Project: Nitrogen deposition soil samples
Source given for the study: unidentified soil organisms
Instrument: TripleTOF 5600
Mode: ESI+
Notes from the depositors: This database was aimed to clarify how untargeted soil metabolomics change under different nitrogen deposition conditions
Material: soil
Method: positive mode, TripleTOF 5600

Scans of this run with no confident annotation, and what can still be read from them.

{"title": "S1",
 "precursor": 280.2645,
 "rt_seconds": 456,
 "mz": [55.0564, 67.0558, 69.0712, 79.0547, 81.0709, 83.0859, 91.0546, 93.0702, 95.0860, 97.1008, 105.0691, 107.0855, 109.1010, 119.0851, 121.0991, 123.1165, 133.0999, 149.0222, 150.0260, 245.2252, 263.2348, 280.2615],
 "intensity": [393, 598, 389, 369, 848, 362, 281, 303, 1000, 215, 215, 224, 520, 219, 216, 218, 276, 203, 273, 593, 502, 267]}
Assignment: Composition C18H34NO+; not identified further. Class: Fatty Acyls.
Annotated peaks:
  67.0558 = C5H7+
  69.0712 = C5H9+
  79.0547 = C6H7+
  81.0709 = C6H9+ loss of C12H25NO
  83.0859 = C6H11+ loss of C12H23NO
  91.0546 = C7H7+ loss of C11H27NO
  93.0702 = C7H9+ loss of C11H25NO
  95.0860 = C7H11+ loss of C11H23NO
  97.1008 = C7H13+ loss of C11H21NO
  105.0691 = C8H9+ loss of C10H25NO
  107.0855 = C8H11+ loss of C10H23NO
  109.1010 = C8H13+ loss of C10H21NO
  119.0851 = C9H11+ loss of C9H23NO
  123.1165 = C9H15+ loss of C9H19NO
  245.2252 = C18H29+ loss of H2O + NH3
  280.2615 = precursor

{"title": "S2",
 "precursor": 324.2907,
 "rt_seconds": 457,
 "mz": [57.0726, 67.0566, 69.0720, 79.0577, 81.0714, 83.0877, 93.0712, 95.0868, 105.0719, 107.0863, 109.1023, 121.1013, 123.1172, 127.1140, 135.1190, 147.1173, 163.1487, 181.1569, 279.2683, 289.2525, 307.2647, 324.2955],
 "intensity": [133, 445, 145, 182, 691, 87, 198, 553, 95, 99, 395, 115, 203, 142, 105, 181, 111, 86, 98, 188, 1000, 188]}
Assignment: Likely formula C20H34O2 ([M+NH4]+, ion C20H38NO2+).
Annotated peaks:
  81.0714 = C6H9+
  93.0712 = C7H9+
  95.0868 = C7H11+
  107.0863 = C8H11+
  109.1023 = C8H13+
  121.1013 = C9H13+
  123.1172 = C9H15+
  147.1173 = C11H15+ loss of C9H23NO2
  163.1487 = C12H19+ loss of C8H19NO2
  279.2683 = C19H35O+ loss of CH3NO
  289.2525 = C20H33O+ loss of H2O + NH3
  307.2647 = C20H35O2+ loss of NH3

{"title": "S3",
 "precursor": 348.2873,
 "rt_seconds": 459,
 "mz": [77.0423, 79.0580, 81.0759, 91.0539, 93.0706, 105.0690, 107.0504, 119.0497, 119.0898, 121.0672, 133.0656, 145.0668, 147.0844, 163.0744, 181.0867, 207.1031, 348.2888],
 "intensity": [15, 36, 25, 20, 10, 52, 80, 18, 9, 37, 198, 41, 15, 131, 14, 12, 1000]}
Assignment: Tentative formulas, best first: C22H38NO2+ (56% of fragment height). Low-mass fragments fit 93.0706 C7H9+.

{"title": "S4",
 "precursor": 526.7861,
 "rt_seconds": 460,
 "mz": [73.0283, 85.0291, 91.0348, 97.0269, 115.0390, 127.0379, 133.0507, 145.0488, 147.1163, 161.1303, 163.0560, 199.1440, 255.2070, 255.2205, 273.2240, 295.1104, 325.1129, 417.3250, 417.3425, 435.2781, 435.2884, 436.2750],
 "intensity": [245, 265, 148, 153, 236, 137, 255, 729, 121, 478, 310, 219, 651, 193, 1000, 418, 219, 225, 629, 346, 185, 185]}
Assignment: Low-mass fragments fit 85.0291 C4H5O2+, 73.0283 C3H5O2+.

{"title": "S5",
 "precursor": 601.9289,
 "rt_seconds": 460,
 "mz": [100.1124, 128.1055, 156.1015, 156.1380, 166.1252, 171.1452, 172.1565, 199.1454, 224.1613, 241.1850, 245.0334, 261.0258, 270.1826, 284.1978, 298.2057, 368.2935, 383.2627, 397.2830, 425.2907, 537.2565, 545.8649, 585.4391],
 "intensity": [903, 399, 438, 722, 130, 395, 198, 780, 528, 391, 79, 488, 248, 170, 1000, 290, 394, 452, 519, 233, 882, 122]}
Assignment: Mass differences fit C4H8 to 545.8649. Low-mass fragments fit 100.1124 C6H14N+.

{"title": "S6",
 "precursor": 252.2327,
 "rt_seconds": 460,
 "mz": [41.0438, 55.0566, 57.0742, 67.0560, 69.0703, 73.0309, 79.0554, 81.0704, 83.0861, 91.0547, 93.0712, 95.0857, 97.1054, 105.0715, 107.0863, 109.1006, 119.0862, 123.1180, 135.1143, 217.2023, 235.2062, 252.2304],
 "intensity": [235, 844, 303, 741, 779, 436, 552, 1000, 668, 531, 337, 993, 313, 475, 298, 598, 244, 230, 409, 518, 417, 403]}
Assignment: Tentatively the lipid FA 16:2 amide (C16H29NO, [M+H]+).
Annotated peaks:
  67.0560 = C5H7+ loss of C11H23NO
  69.0703 = C5H9+ loss of C11H21NO
  79.0554 = C6H7+ loss of C10H23NO
  81.0704 = C6H9+ loss of C10H21NO
  83.0861 = C6H11+ loss of C10H19NO
  91.0547 = C7H7+ loss of C9H23NO
  93.0712 = C7H9+ loss of C9H21NO
  95.0857 = C7H11+ loss of C9H19NO
  105.0715 = C8H9+ loss of C8H21NO
  107.0863 = C8H11+ loss of C8H19NO
  109.1006 = C8H13+ loss of C8H17NO
  119.0862 = C9H11+ loss of C7H19NO
  123.1180 = C9H15+ loss of C7H15NO
  235.2062 = C16H27O+ loss of NH3
  252.2304 = precursor

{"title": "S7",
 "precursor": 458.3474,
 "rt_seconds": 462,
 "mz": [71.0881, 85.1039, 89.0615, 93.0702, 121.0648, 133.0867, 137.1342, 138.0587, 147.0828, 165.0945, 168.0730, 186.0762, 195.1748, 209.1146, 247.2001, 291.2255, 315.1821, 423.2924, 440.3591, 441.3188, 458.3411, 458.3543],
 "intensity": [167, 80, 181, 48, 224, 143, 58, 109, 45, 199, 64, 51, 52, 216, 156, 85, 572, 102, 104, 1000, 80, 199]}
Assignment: Tentatively CCCCCCC(C)(C)c1ccc(OCCOCCOCCOCCOCCO)cc1 or a related isomer (C25H44O6, [M+NH4]+). Class: Benzene and substituted derivatives.
Annotated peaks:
  93.0702 = C7H9+
  121.0648 = C8H9O+
  137.1342 = C10H17+
  186.0762 = C8H12NO4+
  195.1748 = C13H23O+
  315.1821 = C16H27O6+ loss of C9H21N
  441.3188 = C25H45O6+ loss of NH3
  458.3543 = precursor
Candidates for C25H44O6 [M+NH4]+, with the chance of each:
  CCCCCCC(C)(C)c1ccc(OCCOCCOCCOCCOCCO)cc1, p=0.45
  CCCCCCCCCc1ccc(OCCOCCOCCOCCOCCO)cc1, p=0.06
  CCC(C)CCC(CC)c1ccc(OCCOCCOCCOCCOCCO)cc1, p=0.04
  CCCCCC(C)(CC)c1ccc(OCCOCCOCCOCCOCCO)cc1, p=0.04
  none of these, p=0.41

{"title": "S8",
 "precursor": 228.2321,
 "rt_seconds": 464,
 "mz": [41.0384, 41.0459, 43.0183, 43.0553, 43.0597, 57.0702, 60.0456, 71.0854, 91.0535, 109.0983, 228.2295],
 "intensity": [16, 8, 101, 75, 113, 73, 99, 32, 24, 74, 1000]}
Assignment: Low-mass fragments fit 71.0854 C5H11+, 60.0456 C2H6NO+, 57.0702 C4H9+, 43.0553 C3H7+, 43.0183 C2H3O+, 41.0384 C3H5+.

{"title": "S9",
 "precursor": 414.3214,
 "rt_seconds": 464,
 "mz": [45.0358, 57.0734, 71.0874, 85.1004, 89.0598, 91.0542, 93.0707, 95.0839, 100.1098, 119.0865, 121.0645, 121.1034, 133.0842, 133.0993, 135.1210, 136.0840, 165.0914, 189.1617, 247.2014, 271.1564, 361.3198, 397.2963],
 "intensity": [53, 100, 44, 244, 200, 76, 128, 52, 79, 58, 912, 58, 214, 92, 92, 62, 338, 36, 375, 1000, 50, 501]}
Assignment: Likely formula C23H40O5 ([M+NH4]+, ion C23H44NO5+).
Annotated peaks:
  85.1004 = C6H13+
  91.0542 = C7H7+
  93.0707 = C7H9+
  119.0865 = C9H11+
  121.0645 = C8H9O+
  165.0914 = C10H13O2+
  271.1564 = C14H23O5+ loss of C9H21N
  397.2963 = C23H41O5+ loss of NH3
Candidates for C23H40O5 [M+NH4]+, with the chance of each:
  CCCCCCC(C)(C)c1ccc(OCCOCCOCCOCCO)cc1, p=0.30
  none of these, p=0.70

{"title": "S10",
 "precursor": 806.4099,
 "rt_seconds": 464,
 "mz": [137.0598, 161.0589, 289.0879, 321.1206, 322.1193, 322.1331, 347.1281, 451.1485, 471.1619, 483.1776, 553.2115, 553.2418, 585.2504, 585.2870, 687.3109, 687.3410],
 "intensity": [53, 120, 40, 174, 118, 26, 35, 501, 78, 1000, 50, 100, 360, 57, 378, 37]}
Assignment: Best ion formula, uncertain: C45H60NO12+.
Annotated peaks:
  137.0598 = C8H9O2+
  161.0589 = C10H9O2+
  289.0879 = C19H13O3+
  321.1206 = C13H21O9+
  483.1776 = C30H27O6+
  553.2115 = C30H33O10+
  553.2418 = C31H37O9+
  585.2504 = C35H37O8+

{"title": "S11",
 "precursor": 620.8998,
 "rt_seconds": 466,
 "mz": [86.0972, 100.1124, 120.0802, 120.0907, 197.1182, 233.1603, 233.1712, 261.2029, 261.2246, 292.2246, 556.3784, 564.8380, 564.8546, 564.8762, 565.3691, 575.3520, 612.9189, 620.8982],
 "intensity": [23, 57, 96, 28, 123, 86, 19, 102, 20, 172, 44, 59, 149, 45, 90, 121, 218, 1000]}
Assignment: Mass differences fit C4H8 to 564.8380. Low-mass fragments fit 100.1124 C6H14N+, 86.0972 C5H12N+.

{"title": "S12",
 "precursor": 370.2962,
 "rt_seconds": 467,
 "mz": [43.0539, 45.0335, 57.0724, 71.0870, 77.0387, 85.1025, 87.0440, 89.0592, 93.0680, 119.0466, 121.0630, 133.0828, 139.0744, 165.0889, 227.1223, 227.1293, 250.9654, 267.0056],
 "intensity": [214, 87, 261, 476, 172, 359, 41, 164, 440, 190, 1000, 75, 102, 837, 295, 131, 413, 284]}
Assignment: Composition C21H40NO4+; not identified further. Some main peaks are unassigned, so the spectrum may be mixed.

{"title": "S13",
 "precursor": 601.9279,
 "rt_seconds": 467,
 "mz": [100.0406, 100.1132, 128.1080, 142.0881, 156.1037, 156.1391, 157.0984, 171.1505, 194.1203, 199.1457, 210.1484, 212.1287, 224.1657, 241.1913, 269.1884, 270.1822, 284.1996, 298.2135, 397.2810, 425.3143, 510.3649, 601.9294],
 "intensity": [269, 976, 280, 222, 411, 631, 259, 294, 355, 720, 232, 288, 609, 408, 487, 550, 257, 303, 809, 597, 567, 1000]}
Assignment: Low-mass fragments fit 156.1037 C8H14NO2+, 142.0881 C7H12NO2+, 100.1132 C6H14N+, 100.0406 C4H6NO2+.

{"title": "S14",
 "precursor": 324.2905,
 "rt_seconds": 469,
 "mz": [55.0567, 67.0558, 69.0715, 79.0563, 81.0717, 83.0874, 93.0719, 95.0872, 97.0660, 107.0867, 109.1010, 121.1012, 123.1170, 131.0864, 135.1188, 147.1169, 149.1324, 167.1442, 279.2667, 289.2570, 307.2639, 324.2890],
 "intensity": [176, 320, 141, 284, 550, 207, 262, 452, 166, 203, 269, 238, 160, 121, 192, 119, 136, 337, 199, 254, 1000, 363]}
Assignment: Likely formula C20H34O2 ([M+NH4]+, ion C20H38NO2+).
Annotated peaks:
  67.0558 = C5H7+
  69.0715 = C5H9+
  81.0717 = C6H9+
  95.0872 = C7H11+
  97.0660 = C6H9O+
  107.0867 = C8H11+
  109.1010 = C8H13+
  121.1012 = C9H13+
  123.1170 = C9H15+
  131.0864 = C10H11+ loss of C10H27NO2
  135.1188 = C10H15+ loss of C10H23NO2
  147.1169 = C11H15+ loss of C9H23NO2
  149.1324 = C11H17+ loss of C9H21NO2
  167.1442 = C11H19O+ loss of C9H19NO
  279.2667 = C19H35O+ loss of CH3NO
  307.2639 = C20H35O2+ loss of NH3
  324.2890 = precursor

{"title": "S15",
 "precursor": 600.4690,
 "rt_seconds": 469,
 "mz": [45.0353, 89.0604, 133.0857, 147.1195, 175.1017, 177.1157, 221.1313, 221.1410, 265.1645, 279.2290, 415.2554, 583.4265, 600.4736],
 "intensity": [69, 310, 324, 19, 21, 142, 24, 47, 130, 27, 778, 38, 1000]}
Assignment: [M+NH4]+ of C30H62O10; probably Polidocanol, CCCCCCCCCCCCOCCOCCOCCOCCOCCOCCOCCOCCOCCO or a near isomer. Class: Organooxygen compounds.
Annotated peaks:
  89.0604 = C4H9O2+
  133.0857 = C6H13O3+
  265.1645 = C12H25O6+
  415.2554 = C18H39O10+ loss of C12H27N
  600.4736 = precursor
Candidates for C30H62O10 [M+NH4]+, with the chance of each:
  Polidocanol, CCCCCCCCCCCCOCCOCCOCCOCCOCCOCCOCCOCCOCCO, p=0.70
  none of these, p=0.30

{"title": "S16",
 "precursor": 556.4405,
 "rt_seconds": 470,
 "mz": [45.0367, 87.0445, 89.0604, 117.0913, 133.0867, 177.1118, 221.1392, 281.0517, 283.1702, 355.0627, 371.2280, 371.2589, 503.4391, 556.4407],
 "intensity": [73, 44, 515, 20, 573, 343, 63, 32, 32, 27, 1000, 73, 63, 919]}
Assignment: [M+NH4]+ of C28H58O9; probably Octaethylene glycol monododecyl ether, CCCCCCCCCCCCOCCOCCOCCOCCOCCOCCOCCOCCO or a near isomer. Class: Organooxygen compounds.
Annotated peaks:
  87.0445 = C4H7O2+
  89.0604 = C4H9O2+
  133.0867 = C6H13O3+
  177.1118 = C8H17O4+
  221.1392 = C10H21O5+
  371.2280 = C16H35O9+ loss of C12H27N
  556.4407 = precursor
Candidates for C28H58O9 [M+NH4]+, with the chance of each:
  Octaethylene glycol monododecyl ether, CCCCCCCCCCCCOCCOCCOCCOCCOCCOCCOCCOCCO, p=0.74
  none of these, p=0.26

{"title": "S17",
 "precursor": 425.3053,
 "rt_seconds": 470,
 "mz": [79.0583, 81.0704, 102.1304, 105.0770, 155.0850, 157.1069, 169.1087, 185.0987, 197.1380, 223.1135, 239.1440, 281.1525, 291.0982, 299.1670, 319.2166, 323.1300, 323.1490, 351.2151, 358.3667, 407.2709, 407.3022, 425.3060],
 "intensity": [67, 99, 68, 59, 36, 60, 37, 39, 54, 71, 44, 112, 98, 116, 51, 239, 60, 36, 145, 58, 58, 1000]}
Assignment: Best ion formula, uncertain: C28H41O3+. A better scan would help confirm this.

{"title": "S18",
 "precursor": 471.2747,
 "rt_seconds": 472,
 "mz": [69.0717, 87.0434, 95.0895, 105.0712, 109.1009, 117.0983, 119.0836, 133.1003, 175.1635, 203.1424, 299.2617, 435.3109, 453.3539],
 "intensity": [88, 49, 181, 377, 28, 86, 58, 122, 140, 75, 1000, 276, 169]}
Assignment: Probably LPG 15:0, C21H43O9P, as [M+H]+. A better scan would help confirm this.
Annotated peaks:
  87.0434 = C4H7O2+
  105.0712 = C8H9+
  133.1003 = C10H13+
  203.1424 = C14H19O+
  299.2617 = C18H35O3+ loss of C3H9O6P

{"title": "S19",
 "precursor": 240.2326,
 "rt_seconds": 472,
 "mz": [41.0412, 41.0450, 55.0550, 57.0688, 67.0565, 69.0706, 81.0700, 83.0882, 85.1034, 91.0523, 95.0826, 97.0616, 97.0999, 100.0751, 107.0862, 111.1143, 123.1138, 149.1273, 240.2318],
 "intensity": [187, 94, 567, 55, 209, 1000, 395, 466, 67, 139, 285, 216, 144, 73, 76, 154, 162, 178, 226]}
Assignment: Best ion formula, uncertain: C15H30NO+.

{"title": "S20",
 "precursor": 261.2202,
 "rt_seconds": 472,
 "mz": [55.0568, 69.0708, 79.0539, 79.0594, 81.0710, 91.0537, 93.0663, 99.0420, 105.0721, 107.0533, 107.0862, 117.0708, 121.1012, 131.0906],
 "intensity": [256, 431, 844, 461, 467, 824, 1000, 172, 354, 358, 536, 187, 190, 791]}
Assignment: Best ion formula, uncertain: C18H29O+. A better scan would help confirm this.
Annotated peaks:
  69.0708 = C5H9+ loss of C13H20O
  79.0539 = C6H7+ loss of C12H22O
  81.0710 = C6H9+ loss of C12H20O
  91.0537 = C7H7+ loss of C11H22O
  107.0862 = C8H11+ loss of C10H18O
  117.0708 = C9H9+ loss of C9H20O
  121.1012 = C9H13+ loss of C9H16O

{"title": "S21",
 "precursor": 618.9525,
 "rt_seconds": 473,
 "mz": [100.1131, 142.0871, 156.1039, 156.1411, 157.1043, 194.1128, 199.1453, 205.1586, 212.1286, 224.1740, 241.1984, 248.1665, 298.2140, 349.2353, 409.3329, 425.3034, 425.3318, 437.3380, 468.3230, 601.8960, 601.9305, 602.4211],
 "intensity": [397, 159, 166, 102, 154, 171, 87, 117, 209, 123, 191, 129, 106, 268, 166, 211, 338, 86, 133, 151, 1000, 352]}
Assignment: Mass differences fit NH3 to 601.9305. Low-mass fragments fit 156.1039 C8H14NO2+, 100.1131 C6H14N+.

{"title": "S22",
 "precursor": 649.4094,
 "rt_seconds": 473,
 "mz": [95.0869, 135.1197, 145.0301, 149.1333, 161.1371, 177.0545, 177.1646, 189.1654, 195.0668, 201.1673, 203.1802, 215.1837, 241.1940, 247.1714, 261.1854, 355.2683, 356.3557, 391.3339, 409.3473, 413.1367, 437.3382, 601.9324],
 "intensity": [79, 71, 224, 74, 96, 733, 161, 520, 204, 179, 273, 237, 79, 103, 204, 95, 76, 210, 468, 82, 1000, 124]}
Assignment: Likely formula C40H56O7 ([M+H]+, ion C40H57O7+). Class: Prenol lipids.
Annotated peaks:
  95.0869 = C7H11+
  145.0301 = C9H5O2+
  149.1333 = C11H17+
  177.0545 = C10H9O3+
  177.1646 = C13H21+
  189.1654 = C14H21+
  195.0668 = C10H11O4+
  203.1802 = C15H23+
  241.1940 = C18H25+
  247.1714 = C16H23O2+
  261.1854 = C17H25O2+
  391.3339 = C29H43+
  409.3473 = C29H45O+
